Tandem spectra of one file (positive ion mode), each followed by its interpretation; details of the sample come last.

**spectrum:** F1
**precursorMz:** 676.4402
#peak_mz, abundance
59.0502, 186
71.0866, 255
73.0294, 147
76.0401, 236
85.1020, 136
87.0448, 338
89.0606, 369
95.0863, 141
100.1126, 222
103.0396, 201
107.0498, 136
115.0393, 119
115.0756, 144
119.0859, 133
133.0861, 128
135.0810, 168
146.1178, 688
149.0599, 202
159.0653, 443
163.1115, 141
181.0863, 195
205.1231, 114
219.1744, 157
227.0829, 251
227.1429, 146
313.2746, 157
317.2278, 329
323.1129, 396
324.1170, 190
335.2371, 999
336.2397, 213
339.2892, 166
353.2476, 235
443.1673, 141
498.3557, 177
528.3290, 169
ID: Low-mass fragments fit 103.0396 C4H7O3+, 100.1126 C6H14N+, 89.0606 C4H9O2+, 87.0448 C4H7O2+, 76.0401 C2H6NO2+, 73.0294 C3H5O2+, 71.0866 C5H11+, 59.0502 C3H7O+. Candidate ion formulas, none certain: C38H62NO9+ (95% of fragment height); C36H63NNaO9+ (100% of fragment height). It comes off at 964 s.

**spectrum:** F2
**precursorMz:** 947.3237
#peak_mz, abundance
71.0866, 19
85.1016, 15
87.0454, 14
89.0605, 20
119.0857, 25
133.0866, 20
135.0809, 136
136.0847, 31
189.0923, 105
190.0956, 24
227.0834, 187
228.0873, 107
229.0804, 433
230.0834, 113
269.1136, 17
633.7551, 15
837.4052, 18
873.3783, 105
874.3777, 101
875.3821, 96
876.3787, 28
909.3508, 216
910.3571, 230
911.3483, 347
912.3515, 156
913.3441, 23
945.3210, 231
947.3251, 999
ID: Mass differences fit HCl to 911.3483. Low-mass fragments fit 119.0857 C9H11+. It comes off at 965 s.

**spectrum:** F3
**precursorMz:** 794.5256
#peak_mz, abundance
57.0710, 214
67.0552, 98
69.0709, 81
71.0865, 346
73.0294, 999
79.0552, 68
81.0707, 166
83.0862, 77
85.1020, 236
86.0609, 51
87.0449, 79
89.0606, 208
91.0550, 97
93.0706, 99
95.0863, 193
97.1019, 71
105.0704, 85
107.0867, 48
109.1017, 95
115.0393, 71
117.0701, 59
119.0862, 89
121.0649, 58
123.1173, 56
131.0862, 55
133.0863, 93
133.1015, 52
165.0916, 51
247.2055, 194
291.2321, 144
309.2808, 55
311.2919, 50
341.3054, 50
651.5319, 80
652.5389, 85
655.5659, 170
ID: Low-mass fragments fit 95.0863 C7H11+, 93.0706 C7H9+, 89.0606 C4H9O2+, 85.1020 C6H13+, 81.0707 C6H9+, 73.0294 C3H5O2+, 71.0865 C5H11+, 57.0710 C4H9+. It comes off at 966 s.

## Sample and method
Source: Fusarium fujikuroi
Instrument: Q Exactive
This injection: medium: high-nitrogen ICI medium (60 mM NH4NO3); treatment: conditioned medium of R. solanacearum ΔrmyA mutant (no ralsolamycin); material: culture extract
Study: Fusarium
Tags: Co-Culture 10% ICI 100% ICI
Repository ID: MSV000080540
